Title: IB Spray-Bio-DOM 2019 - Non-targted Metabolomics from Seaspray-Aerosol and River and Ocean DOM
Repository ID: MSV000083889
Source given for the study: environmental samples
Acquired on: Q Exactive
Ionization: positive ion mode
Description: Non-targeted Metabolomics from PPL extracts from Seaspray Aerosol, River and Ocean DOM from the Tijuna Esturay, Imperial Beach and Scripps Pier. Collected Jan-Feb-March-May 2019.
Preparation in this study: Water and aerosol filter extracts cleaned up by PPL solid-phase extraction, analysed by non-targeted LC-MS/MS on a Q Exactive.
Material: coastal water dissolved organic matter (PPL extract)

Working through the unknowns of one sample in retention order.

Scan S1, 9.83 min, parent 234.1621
# VERY STRONG [>60%]
234.1622 [precursor]
# STRONG [25-60%]
83.0857 [C6H11+], 97.1013 [C7H13+], 163.1482
# MEDIUM [5-25%]
81.0701 [C6H9+], 86.0601 [C4H8NO+], 93.0700 [C7H9+], 95.0856 [C7H11+], 97.0649 [C6H9O+], 100.0757 [C5H10NO+], 107.0856 [C8H11+], 111.0805 [C7H11O+], 114.0914 [C6H12NO+], 121.1013 [C9H13+], 125.0962 [C8H13O+], 128.1070 [C7H14NO+], 181.1588, 198.1853 [C12H24NO+]
# WEAK [<5%]
83.0494 [C5H7O+], 85.0649 [C5H9O+], 88.0758 [C4H10NO+], 109.1012 [C8H13+], 123.1169 [C9H15+], 135.1168, 139.1118, 139.1483 [C10H19+], 142.1228 [C8H16NO+], 156.1748 [C10H22N+]
What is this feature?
Ion formula probably C12H25ClNO+. (p = 0.79)

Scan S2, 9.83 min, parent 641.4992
# VERY STRONG [>60%]
81.0701 [C6H9+], 95.0856 [C7H11+], 105.0700 [C8H9+], 109.1013 [C8H13+], 121.1013 [C9H13+], 135.1169 [C10H15+]
# STRONG [25-60%]
79.0544 [C6H7+], 93.0700 [C7H9+], 107.0856 [C8H11+], 119.0856 [C9H11+], 123.1168 [C9H15+], 131.0856 [C10H11+], 133.1013 [C10H13+], 145.1013 [C11H13+], 147.1169 [C11H15+], 149.1326 [C11H17+], 157.0863 [C8H13O3+], 159.1170 [C12H15+], 161.1326 [C12H17+], 163.1482 [C12H19+], 171.1170 [C13H15+], 369.3521, 387.3629 [C27H47O+]
# MEDIUM [5-25%]
91.0543 [C7H7+], 97.1013 [C7H13+], 151.0754 [C9H11O2+], 175.1483 [C13H19+], 185.1322 [C14H17+]
Identity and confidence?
C37H69O8+; most likely C37H68O8 as [M+H]+. No structure assigned. (p = 0.89)

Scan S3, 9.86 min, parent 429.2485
# VERY STRONG [>60%]
83.0857 [C6H11+], 125.0962 [C8H13O+], 429.2494 [precursor]
# STRONG [25-60%]
97.1013 [C7H13+], 107.0856 [C8H11+], 111.0805 [C7H11O+], 157.0868 [C8H13O3+], 189.1122 [C9H17O4+], 203.1275 [C10H19O4+]
# MEDIUM [5-25%]
79.0545 [C6H7+], 81.0701 [C6H9+], 93.0700 [C7H9+], 95.0856 [C7H11+], 97.0648 [C6H9O+], 109.1013 [C8H13+], 119.0855 [C9H11+], 121.0649 [C8H9O+], 121.1013 [C9H13+], 133.1014 [C10H13+], 135.0805 [C9H11O+], 139.0755 [C8H11O2+], 143.1069 [C8H15O2+], 145.1012 [C11H13+], 153.0910 [C9H13O2+], 157.1222 [C9H17O2+]
# WEAK [<5%]
105.0700 [C8H9+], 157.1017 [C12H13+], 159.1169 [C12H15+]
What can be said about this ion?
Ion formula probably C22H37O8+. (p = 0.80)

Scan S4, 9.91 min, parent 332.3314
# VERY STRONG [>60%]
332.3314 [precursor]
# STRONG [25-60%]
91.0543 [C7H7+], 240.2688 [C16H34N+], 291.1681
# MEDIUM [5-25%]
122.0577, 166.1204
# WEAK [<5%]
148.0369, 227.2007
Annotation?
Composition C23H42N+; not identified further. (p = 0.95)

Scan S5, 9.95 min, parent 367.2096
# VERY STRONG [>60%]
367.2092 [precursor]
# MEDIUM [5-25%]
95.0856 [C7H11+], 119.0858 [C9H11+], 209.1172 [C12H17O3+], 237.1120
# WEAK [<5%]
81.0702 [C6H9+], 93.0699 [C7H9+], 97.0649 [C6H9O+], 105.0699 [C8H9+], 107.0856 [C8H11+], 109.0649 [C7H9O+], 109.1012 [C8H13+], 121.1012 [C9H13+], 123.0805 [C8H11O+], 123.1167 [C9H15+], 133.1012 [C10H13+], 135.1170 [C10H15+], 137.0961 [C9H13O+], 145.1013 [C11H13+], 147.1172 [C11H15+], 157.1012 [C12H13+], 159.1168 [C12H15+], 163.1115 [C11H15O+], 171.1167 [C13H15+], 172.1414, 173.0962 [C12H13O+], 187.1122 [C13H15O+], 349.2161
Annotation?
C18H32NaO6+; most likely C18H32O6 as [M+Na]+. No structure assigned. Another ion of the same compound would help confirm this. (p = 0.89)

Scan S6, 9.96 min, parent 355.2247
# VERY STRONG [>60%]
89.0598 [C4H9O2+], 98.9843 [H4O4P+], 187.0368 [C4H12O6P+]
# STRONG [25-60%]
85.1014 [C6H13+]
# MEDIUM [5-25%]
81.0701 [C6H9+], 83.0857 [C6H11+], 95.0857 [C7H11+], 97.1013 [C7H13+], 121.0649 [C8H9O+], 125.0000 [C2H6O4P+], 169.0261 [C4H10O5P+], 281.1382, 355.2289 [precursor]
# WEAK [<5%]
93.0702 [C7H9+], 107.0856 [C8H11+], 109.1012 [C8H13+], 111.1171 [C8H15+], 119.0857 [C9H11+], 121.1012 [C9H13+], 133.1014 [C10H13+], 337.2139 [C16H34O5P+]
What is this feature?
Tentatively 2-(2-dodecoxyethoxy)ethyl dihydrogen phosphate, CCCCCCCCCCCCOCCOCCOP(=O)(O)O or a related isomer (C16H35O6P, [M+H]+). (p = 0.51).
Chance of each structure for C16H35O6P [M+H]+: 0.27 2-(2-dodecoxyethoxy)ethyl dihydrogen phosphate, CCCCCCCCCCCCOCCOCCOP(=O)(O)O; 0.73 other

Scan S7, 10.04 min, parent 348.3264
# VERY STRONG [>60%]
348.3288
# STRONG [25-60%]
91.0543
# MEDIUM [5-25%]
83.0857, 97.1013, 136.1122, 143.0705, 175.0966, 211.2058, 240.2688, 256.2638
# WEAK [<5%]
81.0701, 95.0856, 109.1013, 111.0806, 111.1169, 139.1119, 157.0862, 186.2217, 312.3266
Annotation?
Small ions: 143.0705 C7H11O3+, 139.1119 C9H15O+, 136.1122 C9H14N+, 111.1169 C8H15+, 111.0806 C7H11O+, 109.1013 C8H13+, 97.1013 C7H13+, 95.0856 C7H11+, 91.0543 C7H7+, 83.0857 C6H11+, 81.0701 C6H9+. Commonly read as 91.0543 (benzyl or tropylium), though other structures fit.

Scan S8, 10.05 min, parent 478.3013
# VERY STRONG [>60%]
125.0961 [C8H13O+], 259.1540 [C13H23O5+], 443.2640 [C23H39O8+]
# STRONG [25-60%]
97.1012 [C7H13+], 189.1121 [C9H17O4+], 203.1277 [C10H19O4+], 227.1278 [C12H19O4+]
# MEDIUM [5-25%]
83.0856 [C6H11+], 107.0855 [C8H11+], 135.0804 [C9H11O+], 153.0910 [C9H13O2+], 157.1223 [C9H17O2+], 171.1015 [C9H15O3+]
# WEAK [<5%]
79.0544 [C6H7+], 93.0699 [C7H9+]
What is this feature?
Ion formula probably C23H44NO9+.

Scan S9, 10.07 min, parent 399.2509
# VERY STRONG [>60%]
89.0598 [C4H9O2+], 124.9999 [C2H6O4P+], 133.0860 [C6H13O3+], 231.0631 [C6H16O7P+]
# STRONG [25-60%]
85.1014 [C6H13+], 399.2519 [precursor]
# MEDIUM [5-25%]
81.0700 [C6H9+], 83.0857 [C6H11+], 95.0856 [C7H11+], 97.1013 [C7H13+], 98.9843 [H4O4P+], 107.0855 [C8H11+], 109.1013 [C8H13+], 111.1169 [C8H15+], 143.0106 [C2H8O5P+], 145.1013 [C11H13+], 159.1171 [C12H15+], 169.0262 [C4H10O5P+], 187.0368 [C4H12O6P+], 213.0527 [C6H14O6P+]
# WEAK [<5%]
117.0910 [C6H13O2+], 119.0854 [C9H11+], 121.1012 [C9H13+], 149.0965 [C10H13O+], 358.1503
Annotation?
Tentatively 2-[2-(2-dodecoxyethoxy)ethoxy]ethyl dihydrogen phosphate, CCCCCCCCCCCCOCCOCCOCCOP(=O)(O)O or a related isomer (C18H39O7P, [M+H]+). (p = 0.55).
Chance of each structure for C18H39O7P [M+H]+: 0.55 2-[2-(2-dodecoxyethoxy)ethoxy]ethyl dihydrogen phosphate, CCCCCCCCCCCCOCCOCCOCCOP(=O)(O)O; 0.45 other

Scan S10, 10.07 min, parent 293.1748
# VERY STRONG [>60%]
237.1121 [C13H17O4+]
# STRONG [25-60%]
181.0494 [C9H9O4+], 209.1172 [C12H17O3+]
# MEDIUM [5-25%]
111.0440 [C6H7O2+], 153.0546 [C8H9O3+], 163.0389 [C9H7O3+], 191.1066 [C12H15O2+], 195.1015 [C11H15O3+], 219.1016 [C13H15O3+]
Best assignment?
C17H25O4+; most likely C17H24O4 as [M+H]+. No structure assigned. (p = 0.84)

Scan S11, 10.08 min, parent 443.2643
# VERY STRONG [>60%]
97.1013 [C7H13+], 125.0962 [C8H13O+]
# STRONG [25-60%]
107.0856 [C8H11+], 135.0806 [C9H11O+], 203.1278 [C10H19O4+], 443.2663 [precursor]
# MEDIUM [5-25%]
79.0545 [C6H7+], 81.0701 [C6H9+], 83.0857 [C6H11+], 93.0700 [C7H9+], 95.0858 [C7H11+], 109.1013 [C8H13+], 111.0806 [C7H11O+], 121.1014 [C9H13+], 153.0911 [C9H13O2+], 157.1224 [C9H17O2+], 171.1021 [C9H15O3+]
# WEAK [<5%]
105.0701 [C8H9+]
What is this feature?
C23H39O8+; most likely C23H38O8 as [M+H]+. No structure assigned. (p = 0.73)

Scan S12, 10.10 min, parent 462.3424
# VERY STRONG [>60%]
104.1071 [C5H14NO+], 462.3430 [precursor]
# MEDIUM [5-25%]
132.1020 [C6H14NO2+]
# WEAK [<5%]
86.0966 [C5H12N+]
What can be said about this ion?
Tentatively LDGCC 14:0, CCCCCCCCCCCCCC(=O)OCC(O)COC(OCC[N+](C)(C)C)C(=O)[O-] or a related isomer (C24H47NO7, [M+H]+). (p = 0.63).
Chance of each structure for C24H47NO7 [M+H]+: 0.63 LDGCC 14:0, CCCCCCCCCCCCCC(=O)OCC(O)COC(OCC[N+](C)(C)C)C(=O)[O-]; 0.37 other

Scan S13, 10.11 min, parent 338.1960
# VERY STRONG [>60%]
250.1074 [C13H16NO4+]
# STRONG [25-60%]
204.1020 [C12H14NO2+], 222.1126 [C12H16NO3+], 282.1337 [C14H20NO5+]
# MEDIUM [5-25%]
91.0542 [C7H7+], 109.0648 [C7H9O+], 115.0390 [C5H7O3+], 168.1019 [C9H14NO2+], 176.1069 [C11H14NO+], 194.1176 [C11H16NO2+], 232.0969, 236.1282 [C13H18NO3+], 264.1230 [C14H18NO4+], 302.2847
# WEAK [<5%]
81.0700 [C6H9+]
Best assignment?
C18H28NO5+; most likely C18H27NO5 as [M+H]+. No structure assigned. (p = 0.88)

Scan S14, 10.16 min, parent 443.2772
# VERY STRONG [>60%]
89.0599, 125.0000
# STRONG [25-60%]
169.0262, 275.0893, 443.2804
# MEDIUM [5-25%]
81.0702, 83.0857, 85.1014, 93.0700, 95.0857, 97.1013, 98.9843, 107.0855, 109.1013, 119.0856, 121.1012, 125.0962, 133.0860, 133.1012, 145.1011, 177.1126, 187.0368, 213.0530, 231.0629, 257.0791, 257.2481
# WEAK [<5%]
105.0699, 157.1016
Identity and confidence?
Small ions: 145.1011 C11H13+, 133.1012 C10H13+, 133.0860 C6H13O3+, 125.0962 C8H13O+, 121.1012 C9H13+, 119.0856 C9H11+, 109.1013 C8H13+, 107.0855 C8H11+, 97.1013 C7H13+, 95.0857 C7H11+, 93.0700 C7H9+, 89.0599 C4H9O2+, 85.1014 C6H13+, 83.0857 C6H11+, 81.0702 C6H9+. Commonly read as 133.0860 (polyethylene glycol unit), 89.0599 (polyethylene glycol unit), though other structures fit. Ranked ion formulas (unconfirmed): C20H44O8P+ (100% of fragment height).

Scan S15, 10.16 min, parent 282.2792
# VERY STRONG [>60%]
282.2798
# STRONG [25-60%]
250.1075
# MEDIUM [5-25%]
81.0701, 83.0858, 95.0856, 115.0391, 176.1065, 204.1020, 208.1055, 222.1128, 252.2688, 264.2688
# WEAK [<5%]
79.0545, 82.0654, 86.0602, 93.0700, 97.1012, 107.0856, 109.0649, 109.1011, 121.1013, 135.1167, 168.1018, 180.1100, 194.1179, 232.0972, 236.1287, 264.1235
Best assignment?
Composition C18H36NO+; not identified further.

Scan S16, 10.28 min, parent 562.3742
# VERY STRONG [>60%]
104.1071 [C5H14NO+], 562.3746 [precursor]
# MEDIUM [5-25%]
132.1020 [C6H14NO2+], 178.1075 [C7H16NO4+]
# WEAK [<5%]
86.0966 [C5H12N+]
What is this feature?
Tentatively LDGCC 22:6, CCC=CCC=CCC=CCC=CCC=CCC=CCCC(=O)OCC(O)COC(OCC[N+](C)(C)C)C(=O)[O-] or a related isomer (C32H51NO7, [M+H]+). Class: Glycerolipids. (p = 0.66).
Chance of each structure for C32H51NO7 [M+H]+: 0.66 LDGCC 22:6, CCC=CCC=CCC=CCC=CCC=CCC=CCCC(=O)OCC(O)COC(OCC[N+](C)(C)C)C(=O)[O-]; 0.03 CCC=CCC=CCC=CCC=CCC=CCC=CCCC(=O)OC(CO)COC(OCC[N+](C)(C)C)C(=O)[O-] (in silico); 0.31 other

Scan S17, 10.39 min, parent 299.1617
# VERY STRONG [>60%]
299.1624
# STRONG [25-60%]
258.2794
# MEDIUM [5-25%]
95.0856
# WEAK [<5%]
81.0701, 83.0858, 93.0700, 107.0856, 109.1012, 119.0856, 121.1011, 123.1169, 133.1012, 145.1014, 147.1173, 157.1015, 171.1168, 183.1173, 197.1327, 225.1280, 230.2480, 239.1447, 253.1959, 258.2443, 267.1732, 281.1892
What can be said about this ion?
Composition C12H28O6P+; not identified further. A better scan would help confirm this.

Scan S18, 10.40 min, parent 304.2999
# VERY STRONG [>60%]
304.2997 [precursor]
# STRONG [25-60%]
91.0541 [C7H7+], 212.2371 [C14H30N+]
What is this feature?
Benzododecinium, CCCCCCCCCCCC[N+](C)(C)Cc1ccccc1 or a close isomer (C21H38N, [M]+). Class: Benzene and substituted derivatives. (p = 0.97).
Chance of each structure for C21H38N [M]+: 0.97 Benzododecinium, CCCCCCCCCCCC[N+](C)(C)Cc1ccccc1; 0.03 other

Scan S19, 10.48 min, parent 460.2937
# VERY STRONG [>60%]
89.0598 [C4H9O2+], 363.3109 [C20H43O5+]
# STRONG [25-60%]
133.0860 [C6H13O3+], 195.1228 [C8H19O5+]
# MEDIUM [5-25%]
85.1013 [C6H13+], 107.0704 [C4H11O3+], 151.0966 [C6H15O4+], 177.1123 [C8H17O4+]
# WEAK [<5%]
257.2480 [C16H33O2+]
Which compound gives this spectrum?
[M+NH4]+ of C20H42O8S; probably CCCCCCCCCCCCOCCOCCOCCOCCOS(=O)(=O)O or a near isomer. Class: Organic sulfuric acids and derivatives. (p = 0.75).
Chance of each structure for C20H42O8S [M+NH4]+: 0.75 CCCCCCCCCCCCOCCOCCOCCOCCOS(=O)(=O)O; 0.25 other
